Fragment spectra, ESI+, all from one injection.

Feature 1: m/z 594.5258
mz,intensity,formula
163.1476,100,C12H19+
161.1320,99,C12H17+
149.1315,98,C11H17+
121.1012,94,C9H13+
147.1153,73,C11H15+
135.1158,68,C10H15+
109.1006,66,C8H13+
81.0704,61,C6H9+
95.0864,54,C7H11+
123.1158,53,C9H15+
119.0865,53,C9H11+
189.1627,52,C14H21+
133.1019,51,C10H13+
105.0708,50,C8H9+
177.1614,46,C13H21+
217.1961,45,C16H25+
229.1941,42,C17H25+
159.1161,39,C12H15+
93.0697,36,C7H9+
191.1778,36,C14H23+
231.2100,35,C17H27+
85.0658,35,C5H9O+
107.0841,34,C8H11+
203.1785,34,C15H23+
201.1641,32,C15H21+
215.1754,30,
175.1505,24,
187.1432,23,
Interpretation: C40H68NO2+; most likely C40H64O2 as [M+NH4]+. No structure assigned. Estimated probability 0.80. RT 17.6 min.

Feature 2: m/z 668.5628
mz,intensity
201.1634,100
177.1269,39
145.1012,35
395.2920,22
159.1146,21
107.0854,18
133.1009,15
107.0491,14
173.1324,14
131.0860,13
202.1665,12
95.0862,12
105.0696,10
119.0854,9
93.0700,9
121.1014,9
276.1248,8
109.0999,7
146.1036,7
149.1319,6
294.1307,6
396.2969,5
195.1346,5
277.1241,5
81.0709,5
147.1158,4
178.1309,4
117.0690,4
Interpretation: Tentative formulas, best first: C43H74NO4+ (score 0.50, explains 92%). Top candidate: [M+NH4]+ of C43H70O4. Under C43H74NO4+: fragments: 395.2920 C27H39O2+, 277.1241 C19H17O2+, 276.1248 C15H18NO4+, 201.1634 C15H21+, 177.1269 C12H17O+, 173.1324 C13H17+, 159.1146 C12H15+, 149.1319 C11H17+, 147.1158 C11H15+, 145.1012 C11H13+, 133.1009 C10H13+, 131.0860 C10H11+, 121.1014 C9H13+, 119.0854 C9H11+, 109.0999 C8H13+, 107.0854 C8H11+, 107.0491 C7H7O+, 105.0696 C8H9+, 95.0862 C7H11+, 93.0700 C7H9+, 81.0709 C6H9+. RT 17.8 min.

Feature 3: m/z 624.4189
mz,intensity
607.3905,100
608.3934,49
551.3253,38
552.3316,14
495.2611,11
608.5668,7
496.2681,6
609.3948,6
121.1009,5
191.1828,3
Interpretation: Tentative formulas, best first: C33H58N3O8+ (score 0.33, explains 92%). Mass differences fit NH3 to 607.3905. RT 17.8 min.

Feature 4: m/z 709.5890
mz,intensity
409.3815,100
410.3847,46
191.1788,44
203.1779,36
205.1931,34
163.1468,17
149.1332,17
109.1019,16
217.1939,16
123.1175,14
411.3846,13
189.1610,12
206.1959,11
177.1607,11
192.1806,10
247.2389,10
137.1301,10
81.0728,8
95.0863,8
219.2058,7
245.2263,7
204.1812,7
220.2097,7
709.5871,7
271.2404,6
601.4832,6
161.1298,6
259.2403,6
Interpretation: Tentative formulas, best first: C45H77N2O4+ (score 0.27, explains 86%). By mass alone: 149.1332 C11H17+, 123.1175 C9H15+, 109.1019 C8H13+, 95.0863 C7H11+. RT 17.9 min.

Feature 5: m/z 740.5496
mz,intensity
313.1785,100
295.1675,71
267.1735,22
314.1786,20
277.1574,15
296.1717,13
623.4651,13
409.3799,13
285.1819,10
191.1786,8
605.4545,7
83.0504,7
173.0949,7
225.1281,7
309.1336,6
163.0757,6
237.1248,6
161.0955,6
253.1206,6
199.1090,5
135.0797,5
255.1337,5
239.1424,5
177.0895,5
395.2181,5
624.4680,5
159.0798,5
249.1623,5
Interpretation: Tentative formulas, best first: C38H78NO12+ (score 0.38, explains 95%); C42H79NO7P+ (score 0.11, explains 100%). RT 18.0 min.

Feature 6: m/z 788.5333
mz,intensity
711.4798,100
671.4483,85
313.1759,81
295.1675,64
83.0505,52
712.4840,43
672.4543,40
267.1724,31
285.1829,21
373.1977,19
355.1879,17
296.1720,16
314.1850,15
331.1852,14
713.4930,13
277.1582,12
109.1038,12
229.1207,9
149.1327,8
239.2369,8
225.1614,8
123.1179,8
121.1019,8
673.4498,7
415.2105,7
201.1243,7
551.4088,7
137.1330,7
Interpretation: Mass differences fit C2H5NO2 to 713.4930. By mass alone: 149.1327 C11H17+, 137.1330 C10H17+, 123.1179 C9H15+, 121.1019 C9H13+, 83.0505 C5H7O+. RT 18.0 min.

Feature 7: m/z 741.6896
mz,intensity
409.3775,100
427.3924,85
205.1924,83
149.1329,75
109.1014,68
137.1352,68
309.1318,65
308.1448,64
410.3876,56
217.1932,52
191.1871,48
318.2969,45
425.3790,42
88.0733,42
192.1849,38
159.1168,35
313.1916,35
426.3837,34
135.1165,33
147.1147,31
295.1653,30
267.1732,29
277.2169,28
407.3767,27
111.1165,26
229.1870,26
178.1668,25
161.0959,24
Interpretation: By mass alone: 159.1168 C12H15+, 149.1329 C11H17+, 111.1165 C8H15+, 109.1014 C8H13+. RT 18.1 min.

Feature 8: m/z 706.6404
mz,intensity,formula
409.3805,100,C30H49+
191.1778,52,C14H23+
410.3860,39,
217.1933,33,C16H25+
149.1325,31,C11H17+
205.1935,28,C15H25+
203.1774,23,C15H23+
219.2106,12,C16H27+
163.1466,11,C12H19+
192.1808,10,
109.1012,9,C8H13+
137.1314,9,C10H17+
121.1012,9,C9H13+
135.1149,9,C10H15+
411.3860,8,
177.1628,8,C13H21+
95.0863,8,C7H11+
706.6300,7,
81.0718,6,
189.1634,6,C14H21+
247.2414,5,C18H31+
151.1454,5,
147.1172,5,C11H15+
201.1633,5,C15H21+
218.1969,4,
161.1319,4,C12H17+
259.2380,4,
425.3820,4,
Interpretation: C48H84NO2+; most likely C48H80O2 as [M+NH4]+. No structure assigned. A better scan would help confirm this. Estimated probability 0.70. RT 18.1 min.

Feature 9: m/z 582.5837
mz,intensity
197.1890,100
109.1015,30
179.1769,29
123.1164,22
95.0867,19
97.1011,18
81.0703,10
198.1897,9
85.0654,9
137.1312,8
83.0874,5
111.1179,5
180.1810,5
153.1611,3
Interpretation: Tentative formulas, best first: C37H76NO3+ (score 0.88, explains 79%). Top candidate: [M+H]+ of C37H75NO3. Under C37H76NO3+: peaks explained: 197.1890 C13H25O+, 179.1769 C13H23+, 137.1312 C10H17+, 123.1164 C9H15+, 111.1179 C8H15+, 109.1015 C8H13+, 97.1011 C7H13+, 95.0867 C7H11+, 85.0654 C5H9O+, 81.0703 C6H9+. RT 18.1 min.

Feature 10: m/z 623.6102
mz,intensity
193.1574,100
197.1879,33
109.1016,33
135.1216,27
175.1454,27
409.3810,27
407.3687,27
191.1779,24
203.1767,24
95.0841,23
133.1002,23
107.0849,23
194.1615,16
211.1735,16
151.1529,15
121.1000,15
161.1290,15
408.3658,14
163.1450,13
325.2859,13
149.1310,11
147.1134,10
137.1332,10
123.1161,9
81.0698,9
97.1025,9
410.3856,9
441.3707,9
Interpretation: Tentative formulas, best first: C44H79O+ (score 0.51, explains 60%). Top candidate: [M+H]+ of C44H78O. Under C44H79O+: main product ions: 409.3810 C30H49+, 325.2859 C24H37+, 203.1767 C15H23+, 197.1879 C13H25O+, 193.1574 C13H21O+, 191.1779 C14H23+, 149.1310 C11H17+, 137.1332 C10H17+, 133.1002 C10H13+, 123.1161 C9H15+, 121.1000 C9H13+, 109.1016 C8H13+, 107.0849 C8H11+, 97.1025 C7H13+, 95.0841 C7H11+, 81.0698 C6H9+. RT 18.1 min.

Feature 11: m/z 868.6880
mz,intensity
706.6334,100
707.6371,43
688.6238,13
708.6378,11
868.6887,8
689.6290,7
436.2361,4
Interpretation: Mass differences fit C6H10O5 to 706.6334, C6H12O6 to 688.6238. RT 18.1 min.

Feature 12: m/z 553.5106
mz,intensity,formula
409.3830,100,C30H49+ (loss of C7H16N2O)
95.0861,87,C7H11+
191.1782,84,C14H23+
109.1019,78,C8H13+
177.1630,74,C13H21+
205.1959,53,C15H25+
123.1183,50,C9H15+
551.6244,50,
149.1336,50,C11H17+
137.1318,44,C10H17+
163.1488,42,C12H19+
81.0720,42,
135.1147,38,C10H15+
245.2243,38,C18H29+
133.1022,37,C10H13+
105.0740,34,
121.1037,32,
125.0956,32,C8H13O+
179.1737,31,
273.2587,29,C20H33+
161.1310,28,C12H17+
415.2102,28,
477.4454,26,C35H57+ (loss of C2H8N2O)
217.1939,26,C16H25+
179.1396,25,
203.1751,24,
125.0866,22,
119.0850,20,C9H11+
Interpretation: Ion formula probably C37H65N2O+. This ion alone may not settle the call. Estimated probability 0.89. RT 18.3 min.

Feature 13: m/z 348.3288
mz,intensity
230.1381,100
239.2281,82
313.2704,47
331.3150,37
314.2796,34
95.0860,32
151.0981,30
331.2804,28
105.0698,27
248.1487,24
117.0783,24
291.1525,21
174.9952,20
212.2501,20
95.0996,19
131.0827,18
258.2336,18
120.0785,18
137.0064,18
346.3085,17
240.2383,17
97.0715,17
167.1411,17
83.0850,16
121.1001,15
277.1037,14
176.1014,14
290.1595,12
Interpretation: By mass alone: 95.0860 C7H11+, 83.0850 C6H11+. RT 18.7 min.

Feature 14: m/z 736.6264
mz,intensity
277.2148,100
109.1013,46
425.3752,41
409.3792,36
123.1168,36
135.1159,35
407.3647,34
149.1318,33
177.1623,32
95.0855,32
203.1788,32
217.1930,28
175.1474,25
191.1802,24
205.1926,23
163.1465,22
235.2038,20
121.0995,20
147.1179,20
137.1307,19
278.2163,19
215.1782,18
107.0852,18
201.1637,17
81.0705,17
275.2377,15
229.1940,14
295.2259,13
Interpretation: Tentative formulas, best first: C48H82NO4+ (score 0.11, explains 100%). By mass alone: 81.0705 C6H9+. RT 19.0 min.

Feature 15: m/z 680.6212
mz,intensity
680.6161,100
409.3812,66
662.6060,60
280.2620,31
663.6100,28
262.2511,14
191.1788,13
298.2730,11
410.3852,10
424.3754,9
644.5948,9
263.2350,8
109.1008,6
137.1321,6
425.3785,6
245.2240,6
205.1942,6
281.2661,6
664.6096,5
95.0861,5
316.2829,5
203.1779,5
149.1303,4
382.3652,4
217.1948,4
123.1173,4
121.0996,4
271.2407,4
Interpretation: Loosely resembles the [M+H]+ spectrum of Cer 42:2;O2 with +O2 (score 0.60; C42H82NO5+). Mass differences fit H2O to 662.6060, 2 H2O to 644.5948. By mass alone: 123.1173 C9H15+, 95.0861 C7H11+. RT 19.1 min.

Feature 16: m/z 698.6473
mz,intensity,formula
409.3798,100,C30H49+
425.3752,74,C30H49O+
191.1796,51,C14H23+
177.1627,51,C13H21+
407.3661,48,
189.1626,47,C14H21+
217.1930,41,C16H25+
149.1320,36,C11H17+
135.1159,35,C10H15+
203.1792,33,C15H23+
109.1019,31,C8H13+
121.1013,30,C9H13+
163.1475,28,C12H19+
229.1925,27,C17H25+
427.3906,26,C30H51O+
137.1314,23,C10H17+
426.3809,23,
231.2092,22,C17H27+
408.3661,22,
175.1467,22,C13H19+
147.1177,20,C11H15+
107.0866,19,C8H11+
95.0858,19,C7H11+
410.3861,17,
133.1019,15,C10H13+
205.1935,15,C15H25+
81.0716,15,
187.1479,14,C14H19+
Interpretation: C46H84NO3+; most likely C46H80O3 as [M+NH4]+. No structure assigned. Class: Prenol lipids. Estimated probability 0.86. RT 19.2 min.
Chance of each structure for C46H80O3 [M+NH4]+: C=C(C)C1CCC2(C)CCC3(C)C(CCC4C5(C)C(OC(=O)CCCCCCCCCCCCCCC)CC(O)C(C)(C)C5CCC43C)C12 0.08; C=C(C)C1CCC2(C)C(OC(=O)CCCCCCCCCCCCCCC)CC3(C)C(CCC4C5(C)CCC(O)C(C)(C)C5CCC43C)C12 0.04; not listed 0.88

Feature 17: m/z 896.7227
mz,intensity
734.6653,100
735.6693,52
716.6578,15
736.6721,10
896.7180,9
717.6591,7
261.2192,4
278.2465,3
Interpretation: Mass differences fit C6H10O5 to 734.6653, C6H12O6 to 716.6578. RT 19.2 min.

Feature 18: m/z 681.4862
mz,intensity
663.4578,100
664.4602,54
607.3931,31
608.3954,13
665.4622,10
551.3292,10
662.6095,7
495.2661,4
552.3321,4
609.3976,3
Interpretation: Tentative formulas, best first: C47H61N4+ (score 0.09, explains 88%). Mass differences fit NH3 to 664.4602. RT 19.3 min.

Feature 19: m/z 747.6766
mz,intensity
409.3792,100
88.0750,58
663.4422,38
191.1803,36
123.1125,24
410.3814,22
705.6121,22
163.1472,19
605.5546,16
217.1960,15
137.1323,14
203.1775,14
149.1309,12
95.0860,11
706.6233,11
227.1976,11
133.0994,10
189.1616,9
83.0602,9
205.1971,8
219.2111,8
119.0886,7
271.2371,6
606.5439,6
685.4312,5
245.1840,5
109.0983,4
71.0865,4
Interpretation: By mass alone: 95.0860 C7H11+, 88.0750 C4H10NO+. RT 19.4 min.

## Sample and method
Organism or sample type: Euphorbia peplus
Mass spectrometer: Maxis II q-TOF
Study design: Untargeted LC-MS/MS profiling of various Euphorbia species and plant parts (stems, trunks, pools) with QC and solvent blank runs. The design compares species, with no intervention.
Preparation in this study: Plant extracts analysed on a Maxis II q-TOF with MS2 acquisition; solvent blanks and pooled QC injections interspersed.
Data set: Various plant parts
